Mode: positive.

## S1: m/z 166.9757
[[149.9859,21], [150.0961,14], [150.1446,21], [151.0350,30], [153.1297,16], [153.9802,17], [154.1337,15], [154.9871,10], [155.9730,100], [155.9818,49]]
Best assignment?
Likely inorganic or metal-containing ion. Confidence 0.80. It comes off at 263 s.

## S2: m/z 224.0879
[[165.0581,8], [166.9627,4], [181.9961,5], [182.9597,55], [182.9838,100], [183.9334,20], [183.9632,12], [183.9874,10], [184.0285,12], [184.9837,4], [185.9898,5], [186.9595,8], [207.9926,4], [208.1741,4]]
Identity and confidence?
Likely inorganic or metal-containing ion. Confidence 0.80. It comes off at 263 s.

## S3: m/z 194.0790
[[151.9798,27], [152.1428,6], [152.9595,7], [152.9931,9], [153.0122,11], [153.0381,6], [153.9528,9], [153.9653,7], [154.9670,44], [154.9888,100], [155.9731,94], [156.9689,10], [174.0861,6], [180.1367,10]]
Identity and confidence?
Likely inorganic or metal-containing ion. A better scan would help confirm this. Confidence 0.78. It comes off at 263 s.

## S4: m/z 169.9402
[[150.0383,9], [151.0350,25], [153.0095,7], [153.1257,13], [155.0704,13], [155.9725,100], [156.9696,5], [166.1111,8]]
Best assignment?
Likely inorganic or metal-containing ion. Confidence 0.80. It comes off at 264 s.

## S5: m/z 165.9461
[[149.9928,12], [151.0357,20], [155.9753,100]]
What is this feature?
Likely inorganic or metal-containing ion. A better scan would help confirm this. Confidence 0.70. It comes off at 265 s.

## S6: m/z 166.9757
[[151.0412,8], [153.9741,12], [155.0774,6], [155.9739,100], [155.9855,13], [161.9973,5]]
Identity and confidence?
Likely inorganic or metal-containing ion. A better scan would help confirm this. Confidence 0.77. It comes off at 265 s.

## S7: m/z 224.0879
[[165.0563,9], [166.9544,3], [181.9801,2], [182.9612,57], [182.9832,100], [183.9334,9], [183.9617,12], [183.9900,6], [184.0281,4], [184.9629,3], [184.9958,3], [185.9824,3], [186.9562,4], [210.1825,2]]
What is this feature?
Likely inorganic or metal-containing ion. Confidence 0.80. It comes off at 265 s.

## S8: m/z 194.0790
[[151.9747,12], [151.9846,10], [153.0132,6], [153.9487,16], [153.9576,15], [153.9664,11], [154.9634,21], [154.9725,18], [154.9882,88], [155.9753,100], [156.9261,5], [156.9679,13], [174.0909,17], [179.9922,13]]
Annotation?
Likely inorganic or metal-containing ion. A better scan would help confirm this. Confidence 0.78. It comes off at 265 s.

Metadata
Source: Zostera marina
Study design: Eelgrass (Zostera marina) leaf surface and whole tissue metabolites were compared across extraction methods by LC-MS/MS to understand chemical defence against epiphytic yeasts. Surface extracts were obtained by C18 adsorption or isopropanol dipping, and whole leaf extracts by methanol extraction before and after surface removal.
Preparation in this study: Extracts dissolved in MeOH:water 1:1 at 1 mg/mL, 1 uL injected on Acquity UPLC HSS T3 C18 column, water/acetonitrile formic acid gradient, Xevo G2-XS QTOF, DDA MS/MS.
Material: leaf
Method: UPLC-QTOF DDA MS/MS, 1 uL injection
Extract: leaf surface, isopropanol dipping
Dataset: Zostera 171106 CDWpeak 150-1200mz
